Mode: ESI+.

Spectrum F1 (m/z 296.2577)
184.142[148]
183.139[500] [C11H19O2+]
169.160[167] [C11H21O+]
169.125[91]
147.115[104] [C11H15+]
141.130[97]
137.096[126] [C9H13O+]
135.118[206] [C10H15+]
131.086[137] [C10H11+]
127.109[140]
123.079[135] [C8H11O+]
121.103[201] [C9H13+]
111.115[88] [C8H15+]
110.106[96]
109.104[214]
107.086[253] [C8H11+]
96.088[110]
95.086[1000] [C7H11+]
Annotation: Tentative composition C18H34NO2+. Observed at 688 s.

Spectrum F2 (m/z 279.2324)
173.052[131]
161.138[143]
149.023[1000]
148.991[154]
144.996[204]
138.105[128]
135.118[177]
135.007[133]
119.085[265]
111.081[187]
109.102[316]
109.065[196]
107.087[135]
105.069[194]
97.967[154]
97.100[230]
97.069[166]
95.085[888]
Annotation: Tentative composition C18H31O2+. Much of the strong signal is not assigned to this ion. Observed at 695 s.

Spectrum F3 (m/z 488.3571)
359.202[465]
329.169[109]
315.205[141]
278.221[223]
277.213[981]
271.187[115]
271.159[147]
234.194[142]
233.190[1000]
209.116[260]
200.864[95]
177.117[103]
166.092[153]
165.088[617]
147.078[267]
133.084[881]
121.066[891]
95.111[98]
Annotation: Tentatively CC(C)(C)CC(C)(C)c1ccc(OCCOCCOCCOCCOCCOCCO)cc1 (C26H46O7, [M+NH4]+). Much of the strong signal is not assigned to this ion. Observed at 711 s.

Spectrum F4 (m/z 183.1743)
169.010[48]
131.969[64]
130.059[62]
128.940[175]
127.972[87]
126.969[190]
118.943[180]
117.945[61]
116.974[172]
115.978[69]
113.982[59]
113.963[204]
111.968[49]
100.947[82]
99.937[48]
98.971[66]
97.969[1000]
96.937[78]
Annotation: Tentative composition C12H23O+. This spectrum alone may not be enough to confirm it. Much of the strong signal is not assigned to this ion. Observed at 684 s.

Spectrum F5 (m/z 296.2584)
169.119[131]
158.189[112] [C10H24N+]
153.127[559] [C10H17O+]
137.101[106]
135.117[548] [C10H15+]
133.100[132] [C10H13+]
123.120[127]
123.079[116] [C8H11O+]
121.100[536] [C9H13+]
119.083[178]
117.071[136] [C9H9+]
111.082[229] [C7H11O+]
109.101[488] [C8H13+]
108.088[166]
107.085[848] [C8H11+]
97.103[458] [C7H13+]
97.067[422]
95.085[1000] [C7H11+]
Annotation: Tentative composition C18H34NO2+. Observed at 691 s.

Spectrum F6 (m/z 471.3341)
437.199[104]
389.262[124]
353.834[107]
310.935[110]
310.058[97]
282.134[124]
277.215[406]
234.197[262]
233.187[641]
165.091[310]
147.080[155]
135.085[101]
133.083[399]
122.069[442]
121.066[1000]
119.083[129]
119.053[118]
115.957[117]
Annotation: Tentative composition C26H47O7+. This ion alone may not settle the call. Much of the strong signal is not assigned to this ion. Observed at 709 s.

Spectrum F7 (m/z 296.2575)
169.162[135]
169.123[504] [C10H17O2+]
155.141[199]
135.117[215] [C10H15+]
127.110[311] [C8H15O+]
123.114[133]
121.103[110]
119.086[200] [C9H11+]
117.071[109] [C9H9+]
115.961[105]
111.080[128] [C7H11O+]
109.102[603] [C8H13+]
107.084[359] [C8H11+]
97.103[184] [C7H13+]
97.064[228] [C6H9O+]
96.091[157]
95.086[1000] [C7H11+]
95.051[108] [C6H7O+]
Annotation: Tentative composition C18H34NO2+. Observed at 680 s.

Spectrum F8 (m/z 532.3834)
403.218[105]
389.839[55]
279.223[55]
278.217[184]
277.217[560] [C18H29O2+]
234.193[55]
233.190[818] [C16H25O+]
209.118[176] [C12H17O3+]
177.114[264]
166.094[86]
165.091[349] [C10H13O2+]
163.104[49]
149.094[55] [C10H13O+]
147.078[166]
134.092[95]
133.086[1000]
131.073[55]
121.065[326] [C8H9O+]
Annotation: Tentative composition C28H54NO8+. This ion alone may not settle the call. Observed at 708 s.

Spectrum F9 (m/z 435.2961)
368.185[135]
325.146[75]
229.054[69]
217.104[137]
173.082[177] [C8H13O4+]
163.133[308] [C8H19O3+]
157.085[161] [C8H13O3+]
156.070[87]
155.070[1000] [C8H11O3+]
150.025[84]
149.024[120] [C8H5O3+]
145.123[184] [C8H17O2+]
139.078[67]
127.113[166] [C8H15O+]
111.043[172] [C6H7O2+]
107.072[144]
101.100[89]
97.101[85] [C7H13+]
Annotation: [M+H]+ of C22H42O8; a weak lead is Bis[2-(2-butoxyethoxy)ethyl] hexandioate, CCCCOCCOCCOC(=O)CCCCC(=O)OCCOCCOCCCC or something close to it. Observed at 700 s.
Ranked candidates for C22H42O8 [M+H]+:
Bis[2-(2-butoxyethoxy)ethyl] hexandioate, CCCCOCCOCCOC(=O)CCCCC(=O)OCCOCCOCCCC 43%
CCCCCCCCCCCC(=O)OCC(O)C1OCC(OCCO)C1OCCO 10%
bis[2-(4-ethoxybutoxy)ethyl] hexanedioate, CCOCCCCOCCOC(=O)CCCCC(=O)OCCOCCCCOCC 3%
not listed 44%

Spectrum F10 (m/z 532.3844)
404.247[79]
403.242[124]
369.172[51]
359.205[76] [C18H31O7+]
321.242[96]
278.220[151]
277.215[862] [C18H29O2+]
234.193[92]
233.189[684] [C16H25O+]
221.146[50]
209.115[134] [C12H17O3+]
178.120[51]
177.112[260]
167.104[51]
165.088[406]
147.080[252] [C10H11O+]
133.086[1000]
121.065[390] [C8H9O+]
Annotation: Tentative composition C28H54NO8+. This ion alone may not settle the call. Observed at 709 s.

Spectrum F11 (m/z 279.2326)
266.986[88]
201.019[86]
165.032[119]
149.923[94]
149.061[77]
149.026[602]
128.099[91]
123.113[111]
121.102[88] [C9H13+]
113.964[164]
111.082[98] [C7H11O+]
109.102[166] [C8H13+]
107.086[236] [C8H11+]
105.070[139] [C8H9+]
100.077[93]
97.102[210] [C7H13+]
97.066[137] [C6H9O+]
95.086[1000] [C7H11+]
Annotation: Tentative composition C18H31O2+. Observed at 696 s.

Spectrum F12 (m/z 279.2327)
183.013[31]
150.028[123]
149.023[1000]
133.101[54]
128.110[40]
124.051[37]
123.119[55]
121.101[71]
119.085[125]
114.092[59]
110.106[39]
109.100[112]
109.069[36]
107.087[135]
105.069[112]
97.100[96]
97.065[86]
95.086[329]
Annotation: Tentative composition C18H31O2+. This ion alone may not settle the call. Much of the strong signal is not assigned to this ion. Observed at 676 s.

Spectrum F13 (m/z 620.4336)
473.134[76]
278.223[115]
277.219[473] [C18H29O2+]
266.186[87]
234.188[146] [C15H24NO+]
233.191[493] [C16H25O+]
211.128[78]
209.118[100] [C12H17O3+]
191.122[83]
177.113[258] [C8H17O4+]
166.087[73] [C9H12NO2+]
165.090[274] [C10H13O2+]
163.114[85]
147.103[81] [C7H15O3+]
147.081[165] [C10H11O+]
133.086[1000] [C6H13O3+]
131.068[105]
121.066[159] [C8H9O+]
Annotation: [M+NH4]+ of C32H58O10; a weak lead is CCCCCCCCc1ccc(OCCOCCOCCOCCOCCOCCOCCOCCOCCO)cc1 or something close to it. Observed at 705 s.
Ranked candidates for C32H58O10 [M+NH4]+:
Igepal CA, CC(C)(C)CC(C)(C)c1ccc(OCCOCCOCCOCCOCCOCCOCCOCCOCCO)cc1 30%
CCCCCCCCc1ccc(OCCOCCOCCOCCOCCOCCOCCOCCOCCO)cc1 14%
not listed 56%

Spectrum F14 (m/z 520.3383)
447.996[60]
414.152[56]
341.025[59]
285.886[58]
236.871[61]
226.026[71] [C9H9NO4P+]
221.049[59]
218.868[115]
210.995[72]
208.893[59]
185.076[69]
184.072[1000] [C5H15NO4P+]
166.074[86]
147.067[61] [C6H11O4+]
125.002[107]
113.057[56]
109.101[69] [C8H13+]
104.107[388] [C5H14NO+]
Annotation: A weak lead: LPC 18:2, C26H50NO7P, [M+H]+. Observed at 670 s.

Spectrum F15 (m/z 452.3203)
450.301[112]
367.185[104]
347.188[138]
317.220[141]
317.192[117]
261.138[123]
255.160[240]
217.108[107] [C10H17O5+]
173.080[230] [C8H13O4+]
165.017[102] [C8H5O4+]
163.135[444] [C8H19O3+]
162.992[102]
157.092[283]
155.070[1000] [C8H11O3+]
145.125[350]
111.045[312] [C6H7O2+]
107.074[179]
101.096[232] [C6H13O+]
Annotation: [M+NH4]+ of C22H42O8; a weak lead is Bis[2-(2-butoxyethoxy)ethyl] hexandioate, CCCCOCCOCCOC(=O)CCCCC(=O)OCCOCCOCCCC or something close to it. Observed at 700 s.
Ranked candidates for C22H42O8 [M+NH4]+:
Bis[2-(2-butoxyethoxy)ethyl] hexandioate, CCCCOCCOCCOC(=O)CCCCC(=O)OCCOCCOCCCC 21%
CCCCCCCCCCCC(=O)OCC(O)C1OCC(OCCO)C1OCCO 17%
not listed 62%

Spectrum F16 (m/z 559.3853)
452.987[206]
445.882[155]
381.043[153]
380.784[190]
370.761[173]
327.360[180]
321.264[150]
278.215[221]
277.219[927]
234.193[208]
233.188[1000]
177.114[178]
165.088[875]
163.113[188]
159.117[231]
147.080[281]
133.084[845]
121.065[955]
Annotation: Tentative composition C30H55O9+. Much of the strong signal is not assigned to this ion. Observed at 707 s.

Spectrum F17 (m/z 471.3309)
437.233[111]
437.197[209]
436.195[134]
401.111[104]
277.219[573] [C18H29O2+]
258.995[99]
234.194[229]
233.227[110] [C17H29+]
233.190[1000] [C16H25O+]
184.021[104]
165.091[304] [C10H13O2+]
163.113[165] [C11H15O+]
159.112[116]
149.097[237] [C10H13O+]
147.080[220] [C10H11O+]
133.084[438]
121.066[677] [C8H9O+]
119.085[148] [C9H11+]
Annotation: Tentative composition C26H47O7+. Observed at 710 s.
Ranked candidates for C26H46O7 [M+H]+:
CCCCCCCCc1ccc(OCCOCCOCCOCCOCCOCCO)cc1 15%
CC(C)(C)CC(C)(C)c1ccc(OCCOCCOCCOCCOCCOCCO)cc1 10%
not listed 75%

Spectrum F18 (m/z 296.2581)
265.025[131]
181.160[109] [C12H21O+]
169.123[773] [C10H17O2+]
155.140[306]
138.097[119]
137.093[224]
135.117[274] [C10H15+]
127.987[140]
127.110[412] [C8H15O+]
122.107[110]
121.104[187]
117.969[151]
113.057[148]
109.102[609] [C8H13+]
107.090[166]
97.967[127]
97.063[106] [C6H9O+]
95.086[1000] [C7H11+]
Annotation: Tentative composition C18H34NO2+. Observed at 681 s.

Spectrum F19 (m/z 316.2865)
298.275[116] [C18H36NO2+ loss of H2O]
272.849[49]
256.238[71]
255.240[163]
226.850[88]
225.042[109]
215.973[88]
208.853[58]
198.853[67]
172.001[59]
134.080[81] [C5H12NO3+]
119.084[65] [C9H11+]
116.070[460] [C5H10NO2+]
109.104[115]
107.089[96]
106.087[1000] [C4H12NO2+]
97.967[74]
95.089[79]
Annotation: Tentative composition C18H38NO3+. Observed at 695 s.
Ranked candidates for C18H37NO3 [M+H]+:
N-[2-(2-hydroxyethoxy)ethyl]tetradecanamide, CCCCCCCCCCCCCC(=O)NCCOCCO 13%
not listed 87%

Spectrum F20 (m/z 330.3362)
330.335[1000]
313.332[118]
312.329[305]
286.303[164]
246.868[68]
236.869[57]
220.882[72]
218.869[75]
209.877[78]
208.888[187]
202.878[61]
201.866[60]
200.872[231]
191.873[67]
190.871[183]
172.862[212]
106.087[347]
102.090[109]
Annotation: Tentative composition C20H44NO2+. Observed at 678 s.

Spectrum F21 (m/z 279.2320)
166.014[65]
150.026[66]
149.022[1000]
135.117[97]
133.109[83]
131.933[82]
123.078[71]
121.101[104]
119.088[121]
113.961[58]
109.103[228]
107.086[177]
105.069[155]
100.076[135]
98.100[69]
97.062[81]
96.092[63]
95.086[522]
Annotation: Tentative composition C18H31O2+. Much of the strong signal is not assigned to this ion. Observed at 680 s.

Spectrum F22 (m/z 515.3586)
277.217[451] [C18H29O2+]
234.194[169]
233.190[799] [C16H25O+]
193.064[122] [C14H9O+]
191.179[120] [C14H23+]
178.116[110]
177.112[260]
165.092[246] [C10H13O2+]
149.096[279] [C10H13O+]
147.078[304]
135.079[160] [C9H11O+]
133.086[475]
127.133[105]
121.065[1000] [C8H9O+]
119.095[104]
119.054[103]
118.075[139]
117.087[98]
Annotation: Tentative composition C28H51O8+. Observed at 709 s.
Ranked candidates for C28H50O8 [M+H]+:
CC(C)(C)CC(C)(C)c1ccc(OCCOCCOCCOCCOCCOCCOCCO)cc1 38%
CCCCCCCCc1ccc(OCCOCCOCCOCCOCCOCCOCCO)cc1 9%
CCCCCC(C)(C)c1ccc(OCCOCCOCCOCCOCCOCCOCCO)cc1 7%
CCCCCCCCCc1ccc(O)c(COCCOCCOCCOCCOCCOCCO)c1 4%
not listed 42%

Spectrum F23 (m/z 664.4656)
491.290[71] [C24H43O10+]
485.171[81]
357.881[85]
278.237[88]
277.215[1000] [C18H29O2+]
234.196[292]
233.188[599] [C16H25O+]
214.976[73]
209.126[141]
195.141[78]
178.137[103]
177.112[277] [C8H17O4+]
165.089[195] [C10H13O2+]
149.096[85] [C10H13O+]
147.078[105]
137.099[72]
133.087[634] [C6H13O3+]
121.065[129] [C8H9O+]
Annotation: Tentative composition C34H66NO11+. Observed at 705 s.

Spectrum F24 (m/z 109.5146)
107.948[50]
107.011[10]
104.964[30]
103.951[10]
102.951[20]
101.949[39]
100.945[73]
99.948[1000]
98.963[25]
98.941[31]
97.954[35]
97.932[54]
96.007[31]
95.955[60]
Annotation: Reads as inorganic or metal-containing ion. Observed at 683 s.

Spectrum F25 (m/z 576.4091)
447.265[139]
321.274[60]
321.239[152]
278.219[205]
277.293[57]
277.215[1000] [C18H29O2+]
234.195[135]
233.188[575] [C16H25O+]
221.143[73]
209.117[289] [C12H17O3+]
177.111[500] [C8H17O4+]
165.088[401]
163.111[125] [C11H15O+]
147.082[154] [C10H11O+]
134.090[116]
133.084[764]
123.079[76] [C8H11O+]
121.065[404] [C8H9O+]
Annotation: Tentatively Anapoe-X-114, CC(C)(C)CC(C)(C)c1ccc(OCCOCCOCCOCCOCCOCCOCCOCCO)cc1 (C30H54O9, [M+NH4]+). Observed at 707 s.
Ranked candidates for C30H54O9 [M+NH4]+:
Anapoe-X-114, CC(C)(C)CC(C)(C)c1ccc(OCCOCCOCCOCCOCCOCCOCCOCCO)cc1 57%
not listed 43%

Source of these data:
Organism: Penicillium solitum
Acquired on: compact
Preparation in this study: Cultures grown on Cheese Curd Agar, extracted with acetonitrile, analysed by LC-MS/MS on a Bruker compact instrument.
Study design: Wild type and laeA regulator mutant Penicillium solitum were grown on cheese curd agar and extracted with acetonitrile. The design compares the secondary metabolite profiles of the mutant with wild type, with an uninoculated agar control.
Sample: medium: Cheese Curd Agar; extract: acetonitrile; genotype: wild type; method: LC-MS/MS, Bruker compact
Title: 20200304 WT laeA P.solitum extracts
Tags: fungi, laeA
MassIVE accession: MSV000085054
